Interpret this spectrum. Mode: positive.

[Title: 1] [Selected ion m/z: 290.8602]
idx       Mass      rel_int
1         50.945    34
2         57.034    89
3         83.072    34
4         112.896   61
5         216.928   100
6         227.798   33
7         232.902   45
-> Reads as inorganic or metal-containing ion. Elutes at 304 s. CE 35.

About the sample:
Organism: Vibrio cholerae
Mass spectrometer: Thermo Fusion Orbitrap
Study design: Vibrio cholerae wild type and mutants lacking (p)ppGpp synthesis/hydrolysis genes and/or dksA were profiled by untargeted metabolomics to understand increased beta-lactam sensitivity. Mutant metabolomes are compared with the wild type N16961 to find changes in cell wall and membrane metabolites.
Sample: strain: N16961 background; material: bacterial cells; method: hilic pos; sample source: Bacterial origin; factor: mutanat
Title: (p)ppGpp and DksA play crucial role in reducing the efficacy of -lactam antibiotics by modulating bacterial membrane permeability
